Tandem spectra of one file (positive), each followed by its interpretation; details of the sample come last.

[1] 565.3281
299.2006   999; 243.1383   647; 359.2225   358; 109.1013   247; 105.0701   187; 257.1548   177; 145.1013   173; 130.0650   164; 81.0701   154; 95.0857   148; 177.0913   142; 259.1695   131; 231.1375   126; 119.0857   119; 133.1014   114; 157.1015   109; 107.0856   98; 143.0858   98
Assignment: Candidate ion formulas, none certain: C33H45N2O6+, score 0.54; C31H50O7P+, score 0.11. Assuming C33H45N2O6+: main product ions: 359.2225 C22H31O4+, 299.2006 C20H27O2+, 259.1695 C17H23O2+, 257.1548 C17H21O2+, 243.1383 C16H19O2+, 231.1375 C15H19O2+, 177.0913 C11H13O2+, 157.1015 C12H13+, 145.1013 C11H13+, 143.0858 C11H11+, 133.1014 C10H13+, 130.0650 C9H8N+, 119.0857 C9H11+, 109.1013 C8H13+, 107.0856 C8H11+, 105.0701 C8H9+, 95.0857 C7H11+, 81.0701 C6H9+. Retention time: 10.7 min.

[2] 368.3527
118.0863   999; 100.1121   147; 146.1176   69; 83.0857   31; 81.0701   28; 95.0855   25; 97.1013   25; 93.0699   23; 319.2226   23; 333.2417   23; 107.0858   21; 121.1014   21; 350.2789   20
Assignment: Best ion formula, uncertain: C23H46NO2+. The call may need more than this one scan. Estimated probability 0.63. Retention time: 10.8 min.
Peak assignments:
m/z 100.1121 C6H14N+
m/z 118.0863 C5H12NO2+
m/z 146.1176 C7H16NO2+

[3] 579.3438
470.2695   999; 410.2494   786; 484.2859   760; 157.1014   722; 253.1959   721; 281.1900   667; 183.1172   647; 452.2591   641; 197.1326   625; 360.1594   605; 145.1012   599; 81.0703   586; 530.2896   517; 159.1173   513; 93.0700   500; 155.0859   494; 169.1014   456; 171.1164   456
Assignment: Candidate ion formulas, none certain: C34H47N2O6+, score 0.54. Assuming C34H47N2O6+: peaks explained: 530.2896 C33H40NO5+, 484.2859 C32H38NO3+, 470.2695 C31H36NO3+, 452.2591 C31H34NO2+, 360.1594 C23H22NO3+, 281.1900 C20H25O+, 253.1959 C19H25+, 197.1326 C15H17+, 183.1172 C14H15+, 171.1164 C13H15+, 169.1014 C13H13+, 159.1173 C12H15+, 157.1014 C12H13+, 155.0859 C12H11+, 145.1012 C11H13+, 93.0700 C7H9+, 81.0703 C6H9+. Retention time: 11.0 min.

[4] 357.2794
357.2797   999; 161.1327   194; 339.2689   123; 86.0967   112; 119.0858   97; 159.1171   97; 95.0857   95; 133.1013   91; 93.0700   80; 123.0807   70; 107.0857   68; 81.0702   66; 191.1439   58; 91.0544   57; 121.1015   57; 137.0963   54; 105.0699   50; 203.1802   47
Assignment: Losses from the precursor: H2O to 339.2689. By mass alone: 161.1327 C12H17+, 159.1171 C12H15+, 137.0963 C9H13O+, 133.1013 C10H13+, 123.0807 C8H11O+, 121.1015 C9H13+, 119.0858 C9H11+, 107.0857 C8H11+, 105.0699 C8H9+, 95.0857 C7H11+, 93.0700 C7H9+, 91.0544 C7H7+, 86.0967 C5H12N+, 81.0702 C6H9+. Retention time: 11.5 min.

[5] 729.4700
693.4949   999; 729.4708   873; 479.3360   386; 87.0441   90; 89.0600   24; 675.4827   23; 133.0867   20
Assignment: Losses from the precursor: HCl to 693.4949. By mass alone: 87.0441 C4H7O2+. Retention time: 11.8 min.

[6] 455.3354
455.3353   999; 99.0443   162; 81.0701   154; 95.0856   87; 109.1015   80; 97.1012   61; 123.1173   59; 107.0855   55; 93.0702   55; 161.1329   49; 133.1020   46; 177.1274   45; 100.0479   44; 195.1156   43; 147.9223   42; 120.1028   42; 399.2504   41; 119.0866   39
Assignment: Tentatively methyl 2-[2-[2-(2-pentadecoxyethoxy)ethoxy]ethoxy]acetate, CCCCCCCCCCCCCCCOCCOCCOCCOCC(=O)OC or a related isomer (C24H48O6, [M+Na]+). This ion alone may not settle the call. Estimated probability 0.66. Retention time: 11.8 min.
Peak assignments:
m/z 81.0701 C6H9+
m/z 93.0702 C7H9+
m/z 95.0856 C7H11+
m/z 97.1012 C7H13+
m/z 99.0443 C5H7O2+
m/z 107.0855 C8H11+
m/z 109.1015 C8H13+
m/z 119.0866 C9H11+
m/z 123.1173 C9H15+
m/z 133.1020 C10H13+
m/z 161.1329 C12H17+
m/z 177.1274 C12H17O+
m/z 455.3353 C24H48NaO6+ (precursor)

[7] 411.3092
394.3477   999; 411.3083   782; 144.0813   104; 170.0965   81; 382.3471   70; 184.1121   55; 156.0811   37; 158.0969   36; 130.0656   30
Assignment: Best ion formula, uncertain: C22H44NaO5+. This ion alone may not settle the call. Retention time: 11.8 min.

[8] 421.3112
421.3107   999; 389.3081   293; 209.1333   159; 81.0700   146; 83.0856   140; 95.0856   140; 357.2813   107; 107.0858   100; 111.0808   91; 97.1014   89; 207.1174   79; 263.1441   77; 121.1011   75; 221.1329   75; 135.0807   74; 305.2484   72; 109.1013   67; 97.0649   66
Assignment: Best ion formula, uncertain: C29H41O2+. A better scan would help confirm this. Estimated probability 0.74. Retention time: 11.9 min.
Peak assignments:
m/z 81.0700 C6H9+
m/z 83.0856 C6H11+
m/z 95.0856 C7H11+
m/z 97.0649 C6H9O+
m/z 97.1014 C7H13+
m/z 107.0858 C8H11+
m/z 109.1013 C8H13+
m/z 111.0808 C7H11O+
m/z 121.1011 C9H13+
m/z 135.0807 C9H11O+
m/z 207.1174 C16H15+
m/z 209.1333 C16H17+
m/z 221.1329 C17H17+
m/z 263.1441 C19H19O+
m/z 305.2484 C20H33O2+
m/z 421.3107 C29H41O2+ (precursor)

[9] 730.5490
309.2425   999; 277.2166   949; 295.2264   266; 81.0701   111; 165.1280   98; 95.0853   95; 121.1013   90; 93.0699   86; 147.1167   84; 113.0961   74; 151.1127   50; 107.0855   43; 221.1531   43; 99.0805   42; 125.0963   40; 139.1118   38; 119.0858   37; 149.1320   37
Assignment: By mass alone: 165.1280 C11H17O+, 147.1167 C11H15+, 121.1013 C9H13+, 113.0961 C7H13O+, 95.0853 C7H11+, 93.0699 C7H9+, 81.0701 C6H9+. Retention time: 12.0 min.

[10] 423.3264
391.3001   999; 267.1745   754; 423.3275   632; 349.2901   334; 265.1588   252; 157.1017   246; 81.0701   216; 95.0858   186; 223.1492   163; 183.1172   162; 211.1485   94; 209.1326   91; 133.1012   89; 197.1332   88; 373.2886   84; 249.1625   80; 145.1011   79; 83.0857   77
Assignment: Ion C29H43O2+, likely [M+H-2H2O]+ of C29H46O4; structure open. Estimated probability 0.77. Retention time: 12.1 min.
Peak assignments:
m/z 81.0701 C6H9+
m/z 83.0857 C6H11+
m/z 95.0858 C7H11+
m/z 133.1012 C10H13+
m/z 145.1011 C11H13+
m/z 157.1017 C12H13+
m/z 183.1172 C14H15+
m/z 197.1332 C15H17+
m/z 209.1326 C16H17+
m/z 211.1485 C16H19+
m/z 223.1492 C17H19+
m/z 265.1588 C19H21O+
m/z 267.1745 C19H23O+
m/z 349.2901 C26H37+ loss of C3H6O2
m/z 373.2886 C28H37+ loss of CH6O2
m/z 391.3001 C28H39O+ loss of CH4O
m/z 423.3275 C29H43O2+ (precursor)

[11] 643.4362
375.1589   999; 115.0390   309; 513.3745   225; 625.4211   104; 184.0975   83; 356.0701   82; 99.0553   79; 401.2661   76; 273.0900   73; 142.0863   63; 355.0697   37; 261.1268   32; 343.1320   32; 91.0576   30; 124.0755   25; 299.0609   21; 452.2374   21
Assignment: By mass alone: 142.0863 C7H12NO2+, 115.0390 C5H7O3+, 99.0553 C4H7N2O+. Retention time: 12.4 min.

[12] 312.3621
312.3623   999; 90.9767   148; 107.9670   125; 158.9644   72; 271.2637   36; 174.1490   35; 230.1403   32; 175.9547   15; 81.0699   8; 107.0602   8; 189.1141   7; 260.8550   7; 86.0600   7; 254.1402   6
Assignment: By mass alone: 107.0602 C6H7N2+, 81.0699 C6H9+. Retention time: 13.1 min.

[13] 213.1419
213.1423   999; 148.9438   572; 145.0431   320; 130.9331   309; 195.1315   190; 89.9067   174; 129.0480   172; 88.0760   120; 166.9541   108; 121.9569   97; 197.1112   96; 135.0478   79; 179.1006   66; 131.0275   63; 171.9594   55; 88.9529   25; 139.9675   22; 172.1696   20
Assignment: Losses from the precursor: H2O to 195.1315. Retention time: 13.1 min.

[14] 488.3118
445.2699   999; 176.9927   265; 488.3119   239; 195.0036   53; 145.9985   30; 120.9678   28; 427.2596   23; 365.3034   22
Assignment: Probably LPE O-18:1, C23H48NO6P, as [M+Na]+. Estimated probability 0.72. Retention time: 13.1 min.
Peak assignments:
m/z 176.9927 C3H7NaO5P+
m/z 195.0036 C3H9NaO6P+
m/z 445.2699 C21H43NaO6P+ loss of C2H5N
m/z 488.3119 C23H48NNaO6P+ (precursor)

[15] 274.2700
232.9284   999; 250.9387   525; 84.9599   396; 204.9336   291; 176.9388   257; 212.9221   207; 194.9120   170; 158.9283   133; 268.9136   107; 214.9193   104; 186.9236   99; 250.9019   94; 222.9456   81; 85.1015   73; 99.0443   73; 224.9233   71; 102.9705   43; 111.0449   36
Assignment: Not annotated. Retention time: 13.2 min.

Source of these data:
Source given for the study: environmental samples
Mass spectrometer: Q Exactive
Preparation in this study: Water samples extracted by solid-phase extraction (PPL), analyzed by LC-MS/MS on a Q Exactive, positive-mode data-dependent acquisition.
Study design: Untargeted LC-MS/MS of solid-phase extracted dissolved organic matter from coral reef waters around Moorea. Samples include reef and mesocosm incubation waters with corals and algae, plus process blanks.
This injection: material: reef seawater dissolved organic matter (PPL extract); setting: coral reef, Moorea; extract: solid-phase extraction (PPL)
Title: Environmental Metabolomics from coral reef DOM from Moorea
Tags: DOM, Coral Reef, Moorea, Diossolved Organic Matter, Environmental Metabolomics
